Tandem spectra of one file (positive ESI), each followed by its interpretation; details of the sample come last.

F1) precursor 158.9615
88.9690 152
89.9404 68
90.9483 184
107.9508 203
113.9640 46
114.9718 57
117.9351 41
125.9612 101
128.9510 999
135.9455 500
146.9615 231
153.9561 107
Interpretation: Likely inorganic or metal-containing ion. tR 0.5 min.

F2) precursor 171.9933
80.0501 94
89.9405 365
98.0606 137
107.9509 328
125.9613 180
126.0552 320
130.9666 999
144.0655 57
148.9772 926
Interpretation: Likely inorganic or metal-containing ion. tR 1.0 min.

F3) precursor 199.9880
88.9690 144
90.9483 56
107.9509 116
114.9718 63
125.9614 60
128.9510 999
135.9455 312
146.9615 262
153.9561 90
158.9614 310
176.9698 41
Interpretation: Likely inorganic or metal-containing ion. tR 1.1 min.

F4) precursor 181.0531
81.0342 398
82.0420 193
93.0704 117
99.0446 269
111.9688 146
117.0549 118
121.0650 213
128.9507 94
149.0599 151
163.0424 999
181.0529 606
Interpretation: Tentative composition C6H13O4S+. This ion alone may not settle the call. tR 0.9 min.
Assigned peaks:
181.0529 precursor
163.0424 C6H11O3S+
117.0549 C5H9O3+
99.0446 C5H7O2+
81.0342 C5H5O+

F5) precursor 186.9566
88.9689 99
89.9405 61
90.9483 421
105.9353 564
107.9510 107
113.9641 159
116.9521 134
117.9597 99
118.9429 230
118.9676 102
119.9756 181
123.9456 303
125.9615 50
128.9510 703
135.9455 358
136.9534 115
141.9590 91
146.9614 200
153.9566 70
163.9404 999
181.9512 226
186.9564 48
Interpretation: Likely inorganic or metal-containing ion. tR 1.1 min.

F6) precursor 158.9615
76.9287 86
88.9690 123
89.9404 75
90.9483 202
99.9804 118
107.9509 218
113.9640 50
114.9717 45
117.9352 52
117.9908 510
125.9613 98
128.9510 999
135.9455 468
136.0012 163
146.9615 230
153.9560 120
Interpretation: Likely inorganic or metal-containing ion. tR 0.8 min.

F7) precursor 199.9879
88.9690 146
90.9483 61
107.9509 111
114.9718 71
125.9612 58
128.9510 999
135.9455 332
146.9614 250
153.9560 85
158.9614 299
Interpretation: Likely inorganic or metal-containing ion. tR 0.3 min.

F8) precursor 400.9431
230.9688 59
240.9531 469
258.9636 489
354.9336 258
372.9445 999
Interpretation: Likely inorganic or metal-containing ion. tR 0.6 min.

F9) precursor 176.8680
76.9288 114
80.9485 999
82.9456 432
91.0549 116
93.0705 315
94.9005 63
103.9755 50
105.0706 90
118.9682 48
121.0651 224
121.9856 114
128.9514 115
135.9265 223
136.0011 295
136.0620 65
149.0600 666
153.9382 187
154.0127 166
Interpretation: Likely inorganic or metal-containing ion. tR 0.7 min.

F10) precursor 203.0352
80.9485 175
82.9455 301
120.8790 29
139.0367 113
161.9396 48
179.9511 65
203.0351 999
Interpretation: Likely inorganic or metal-containing ion. tR 0.7 min.

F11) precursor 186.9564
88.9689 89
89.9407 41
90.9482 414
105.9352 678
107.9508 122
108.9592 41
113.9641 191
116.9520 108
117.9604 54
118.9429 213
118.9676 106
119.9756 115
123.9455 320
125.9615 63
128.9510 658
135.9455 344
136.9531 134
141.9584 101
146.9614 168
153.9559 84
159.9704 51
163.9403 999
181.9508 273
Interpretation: Likely inorganic or metal-containing ion. tR 0.4 min.

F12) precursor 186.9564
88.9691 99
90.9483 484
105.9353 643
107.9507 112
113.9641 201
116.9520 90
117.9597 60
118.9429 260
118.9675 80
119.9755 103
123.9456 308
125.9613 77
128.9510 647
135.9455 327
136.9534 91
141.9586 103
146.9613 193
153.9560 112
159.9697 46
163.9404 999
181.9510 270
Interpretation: Likely inorganic or metal-containing ion. tR 0.3 min.

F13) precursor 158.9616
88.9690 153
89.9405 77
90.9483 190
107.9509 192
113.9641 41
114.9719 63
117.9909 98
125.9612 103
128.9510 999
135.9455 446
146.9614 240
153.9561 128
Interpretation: Likely inorganic or metal-containing ion. tR 1.0 min.

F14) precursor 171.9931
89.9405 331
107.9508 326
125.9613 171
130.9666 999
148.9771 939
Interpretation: Likely inorganic or metal-containing ion. tR 0.4 min.

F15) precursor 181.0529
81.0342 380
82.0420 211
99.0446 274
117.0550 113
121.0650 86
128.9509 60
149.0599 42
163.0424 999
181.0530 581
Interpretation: Tentative composition C6H13O4S+. This spectrum alone may not be enough to confirm it. tR 0.7 min.
Assigned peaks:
181.0530 precursor
163.0424 C6H11O3S+
117.0550 C5H9O3+
99.0446 C5H7O2+
81.0342 C5H5O+
Candidates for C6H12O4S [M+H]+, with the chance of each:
C[S+]([O-])CCC(O)CC(=O)O (in silico) (16%)
something else (84%)

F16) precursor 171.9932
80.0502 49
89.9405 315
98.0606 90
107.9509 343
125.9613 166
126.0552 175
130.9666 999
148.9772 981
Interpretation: Likely inorganic or metal-containing ion. tR 1.1 min.

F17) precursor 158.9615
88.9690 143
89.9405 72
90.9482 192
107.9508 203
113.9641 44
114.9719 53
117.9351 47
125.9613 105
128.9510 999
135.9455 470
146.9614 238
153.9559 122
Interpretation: Likely inorganic or metal-containing ion. tR 0.4 min.

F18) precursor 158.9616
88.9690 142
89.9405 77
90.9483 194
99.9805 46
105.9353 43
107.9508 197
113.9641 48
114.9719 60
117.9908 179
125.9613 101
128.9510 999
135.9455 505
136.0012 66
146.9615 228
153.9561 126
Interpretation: Likely inorganic or metal-containing ion. tR 0.9 min.

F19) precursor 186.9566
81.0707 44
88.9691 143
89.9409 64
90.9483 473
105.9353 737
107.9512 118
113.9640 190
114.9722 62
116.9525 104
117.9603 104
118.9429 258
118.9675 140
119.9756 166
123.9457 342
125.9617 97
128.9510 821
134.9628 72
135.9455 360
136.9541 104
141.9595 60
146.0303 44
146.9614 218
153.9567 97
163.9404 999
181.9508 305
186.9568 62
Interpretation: Likely inorganic or metal-containing ion. tR 1.0 min.

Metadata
Sample origin: Stachytarpheta cayennensis
MS platform: Q Exactive
Sample: method: C18 reverse phase, positive mode, Q Exactive; material: plant; latitude and longitude as deposited: 21.64 N, 158.07 W; extract: methanol-water (4:1)
Dataset: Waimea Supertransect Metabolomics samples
